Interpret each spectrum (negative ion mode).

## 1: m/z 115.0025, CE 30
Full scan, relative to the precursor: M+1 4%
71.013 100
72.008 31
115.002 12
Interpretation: Mass differences fit CO2 to 71.013. Ion C4H3O4-, likely [M-H]- of C4H4O4; structure open. A better scan would help confirm this. (p = 0.77). Retention 8.6 min.
Candidates for C4H4O4 [M-H]-, with the chance of each: 0.14 Fumaric acid, O=C(O)C=CC(=O)O; 0.86 none of these

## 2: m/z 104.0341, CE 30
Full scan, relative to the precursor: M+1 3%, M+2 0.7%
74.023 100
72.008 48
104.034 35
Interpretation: Mass differences fit CH2O to 74.023, CH4O to 72.008. Ion C3H6NO3-, likely [M-H]- of C3H7NO3; structure open. A better scan would help confirm this. (p = 0.84). Retention 8.5 min.
Candidates for C3H7NO3 [M-H]-, with the chance of each: 0.13 SERINE, NC(CO)C(=O)O; 0.03 2,3-dihydroxypropanamide, NC(=O)C(O)CO; 0.84 none of these

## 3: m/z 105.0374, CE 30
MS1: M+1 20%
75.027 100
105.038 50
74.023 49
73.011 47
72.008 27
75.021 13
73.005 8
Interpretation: Mass differences fit CH2O to 75.027, CH4O to 73.011. Tentative composition C3H6NO3-. What was isolated is the M+1 isotope of that ion. Retention 8.5 min.

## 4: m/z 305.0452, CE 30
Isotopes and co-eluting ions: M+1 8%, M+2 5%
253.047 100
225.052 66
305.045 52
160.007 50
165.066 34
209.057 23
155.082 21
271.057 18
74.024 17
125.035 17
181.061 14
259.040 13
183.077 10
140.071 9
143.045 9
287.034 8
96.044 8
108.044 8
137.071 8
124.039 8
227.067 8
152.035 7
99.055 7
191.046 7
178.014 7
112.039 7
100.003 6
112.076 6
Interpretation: Mass differences fit CH2O2 to 259.040. Tentative composition C10H13N2O7S-. Retention 8.6 min.

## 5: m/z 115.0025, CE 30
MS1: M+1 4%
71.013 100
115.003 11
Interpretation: Mass differences fit CO2 to 71.013. Ion C4H3O4-, likely [M-H]- of C4H4O4; structure open. A better scan would help confirm this. (p = 0.77). Retention 8.5 min.
Candidates for C4H4O4 [M-H]-, with the chance of each: 0.14 Fumaric acid, O=C(O)C=CC(=O)O; 0.86 none of these

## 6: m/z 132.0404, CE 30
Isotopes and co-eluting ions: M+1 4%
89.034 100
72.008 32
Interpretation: Mass differences fit HNCO to 89.034. Ion C3H6N3O3-, likely [M-H]- of C3H7N3O3; structure open. (p = 0.76). Retention 8.5 min.

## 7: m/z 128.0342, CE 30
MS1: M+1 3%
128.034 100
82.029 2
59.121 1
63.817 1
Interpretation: Mass differences fit CH2O2 to 82.029. The ion is C5H6NO3-. A better scan would help confirm this. Retention 8.5 min.

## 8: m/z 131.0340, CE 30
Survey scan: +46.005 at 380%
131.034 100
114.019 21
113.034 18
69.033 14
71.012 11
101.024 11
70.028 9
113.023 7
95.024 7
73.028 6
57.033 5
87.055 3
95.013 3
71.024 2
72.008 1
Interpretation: Mass differences fit H2O to 113.023, CH2O to 101.024, C2H4O2 to 71.012, C2H2O3 to 57.033. Tentative composition C5H7O4-. Retention 8.6 min.

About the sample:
Organism: Arabidopsis thaliana
Instrument: Thermo Q Exactive HF hybrid Orbitrap
Sample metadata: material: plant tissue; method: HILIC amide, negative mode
Data set: Arabidopsis Nit1 knockout metabolomics
